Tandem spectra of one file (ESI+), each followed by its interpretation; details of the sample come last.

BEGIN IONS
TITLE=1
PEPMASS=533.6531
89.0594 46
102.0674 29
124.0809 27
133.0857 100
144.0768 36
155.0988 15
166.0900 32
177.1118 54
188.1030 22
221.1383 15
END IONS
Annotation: Fragments with one fitting formula: 144.0768 C5H10N3O2+, 133.0857 C6H13O3+, 89.0594 C4H9O2+. Commonly read as 133.0857 (polyethylene glycol unit), 89.0594 (polyethylene glycol unit), though other structures fit. No formula scored well. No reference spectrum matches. RT = 4.4 min

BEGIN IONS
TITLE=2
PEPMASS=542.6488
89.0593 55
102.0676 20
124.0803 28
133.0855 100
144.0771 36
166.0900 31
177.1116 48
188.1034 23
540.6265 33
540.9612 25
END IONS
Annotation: Fragments with one fitting formula: 89.0593 C4H9O2+. Commonly read as 89.0593 (polyethylene glycol unit), though other structures fit. No formula scored well. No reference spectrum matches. RT = 4.4 min

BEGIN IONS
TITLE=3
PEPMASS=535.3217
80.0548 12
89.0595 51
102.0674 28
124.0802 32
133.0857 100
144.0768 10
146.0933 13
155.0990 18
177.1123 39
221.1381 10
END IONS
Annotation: Fragments with one fitting formula: 144.0768 C5H10N3O2+, 133.0857 C6H13O3+, 89.0595 C4H9O2+. Commonly read as 133.0857 (polyethylene glycol unit), 89.0595 (polyethylene glycol unit), though other structures fit. No formula scored well. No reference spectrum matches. RT = 4.4 min

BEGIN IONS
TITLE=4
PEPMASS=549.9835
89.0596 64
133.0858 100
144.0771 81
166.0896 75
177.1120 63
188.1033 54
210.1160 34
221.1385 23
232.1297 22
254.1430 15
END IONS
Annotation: Fragments with one fitting formula: 133.0858 C6H13O3+, 89.0596 C4H9O2+. Commonly read as 133.0858 (polyethylene glycol unit), 89.0596 (polyethylene glycol unit), though other structures fit. No formula scored well. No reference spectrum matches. RT = 4.4 min

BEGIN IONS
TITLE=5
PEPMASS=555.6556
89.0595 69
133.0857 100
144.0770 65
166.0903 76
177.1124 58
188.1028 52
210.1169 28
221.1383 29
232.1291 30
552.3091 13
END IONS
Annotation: Fragments with one fitting formula: 133.0857 C6H13O3+, 89.0595 C4H9O2+. Commonly read as 133.0857 (polyethylene glycol unit), 89.0595 (polyethylene glycol unit), though other structures fit. No formula scored well. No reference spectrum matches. RT = 4.4 min

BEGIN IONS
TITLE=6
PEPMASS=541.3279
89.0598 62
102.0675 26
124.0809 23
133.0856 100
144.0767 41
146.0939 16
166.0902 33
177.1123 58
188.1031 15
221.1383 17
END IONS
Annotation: Fragments with one fitting formula: 144.0767 C5H10N3O2+, 133.0856 C6H13O3+, 89.0598 C4H9O2+. Commonly read as 133.0856 (polyethylene glycol unit), 89.0598 (polyethylene glycol unit), though other structures fit. No formula scored well. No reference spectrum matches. RT = 4.4 min

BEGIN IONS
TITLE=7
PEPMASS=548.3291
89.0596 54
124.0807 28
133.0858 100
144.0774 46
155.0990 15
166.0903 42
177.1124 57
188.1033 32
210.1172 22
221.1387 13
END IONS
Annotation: Fragments with one fitting formula: 133.0858 C6H13O3+, 89.0596 C4H9O2+. Commonly read as 133.0858 (polyethylene glycol unit), 89.0596 (polyethylene glycol unit), though other structures fit. No formula scored well. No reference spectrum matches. RT = 4.4 min

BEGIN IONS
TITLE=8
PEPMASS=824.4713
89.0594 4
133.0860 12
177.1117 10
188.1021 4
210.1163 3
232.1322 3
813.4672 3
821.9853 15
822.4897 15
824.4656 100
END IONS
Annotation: Fragments with one fitting formula: 133.0860 C6H13O3+, 89.0594 C4H9O2+. Commonly read as 133.0860 (polyethylene glycol unit), 89.0594 (polyethylene glycol unit), though other structures fit. No formula scored well. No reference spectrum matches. RT = 4.4 min

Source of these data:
Organism: Homo sapiens
MS platform: maXis
Preparation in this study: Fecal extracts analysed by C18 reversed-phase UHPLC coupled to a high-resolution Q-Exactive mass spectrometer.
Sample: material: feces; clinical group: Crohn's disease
Dataset: IBD Severity Part 2 Human Samples
Tags: Human, IBD, Fecal, Serum
